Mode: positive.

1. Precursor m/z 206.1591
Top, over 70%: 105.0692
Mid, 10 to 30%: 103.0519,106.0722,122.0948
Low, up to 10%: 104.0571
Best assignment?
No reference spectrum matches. Ranked ion formulas (unconfirmed): C10H24NOS+ 0.17. Observed at 41.4 min.

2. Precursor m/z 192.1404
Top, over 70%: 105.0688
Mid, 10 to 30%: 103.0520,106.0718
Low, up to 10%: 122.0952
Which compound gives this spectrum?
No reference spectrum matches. Ranked ion formulas (unconfirmed): C12H18NO+ 0.36. Observed at 41.5 min.

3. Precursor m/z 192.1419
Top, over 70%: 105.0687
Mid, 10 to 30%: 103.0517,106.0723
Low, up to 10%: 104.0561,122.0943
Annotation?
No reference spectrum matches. Ranked ion formulas (unconfirmed): C9H22NOS+ 0.08. Observed at 41.8 min.

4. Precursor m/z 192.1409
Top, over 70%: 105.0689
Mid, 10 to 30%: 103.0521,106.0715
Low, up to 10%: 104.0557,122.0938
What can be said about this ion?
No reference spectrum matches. Ranked ion formulas (unconfirmed): C9H22NOS+ 0.31. Observed at 42.1 min.

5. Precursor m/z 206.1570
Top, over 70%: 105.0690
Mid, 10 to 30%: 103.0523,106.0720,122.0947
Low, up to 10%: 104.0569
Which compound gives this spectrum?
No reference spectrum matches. Ranked ion formulas (unconfirmed): C10H24NOS+ 0.30. Observed at 42.3 min.

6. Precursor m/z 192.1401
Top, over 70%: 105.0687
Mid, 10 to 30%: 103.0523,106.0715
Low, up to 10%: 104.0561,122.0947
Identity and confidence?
Best ion formula, uncertain: C12H18NO+. This scan alone may not settle the call. Observed at 42.4 min.
Peak formulas, by exact mass: 103.0523: C8H7+ loss of C4H11NO | 105.0687: C8H9+ loss of C4H9NO | 122.0947: C8H12N+ loss of C4H6O

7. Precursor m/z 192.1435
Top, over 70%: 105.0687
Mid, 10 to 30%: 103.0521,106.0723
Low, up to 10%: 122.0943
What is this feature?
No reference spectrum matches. Ranked ion formulas (unconfirmed): C9H22NOS+ 0.13. Observed at 43.6 min.

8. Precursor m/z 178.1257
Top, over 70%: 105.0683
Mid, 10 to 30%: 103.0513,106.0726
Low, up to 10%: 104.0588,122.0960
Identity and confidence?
Best ion formula, uncertain: C11H16NO+. Observed at 43.7 min.
Peak formulas, by exact mass: 105.0683: C8H9+ loss of C3H7NO

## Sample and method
Organism: Bacteria (unidentified marine isolate)
MS platform: micrOTOF-Q II
Preparation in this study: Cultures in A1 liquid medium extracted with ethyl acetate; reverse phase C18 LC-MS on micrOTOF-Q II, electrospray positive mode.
Extract: ethyl acetate
Medium: A1 liquid medium
Insecticidal activity class: C
Material: bacterial culture extract
Method: C18 reverse phase, ESI positive, micrOTOF-Q II
Data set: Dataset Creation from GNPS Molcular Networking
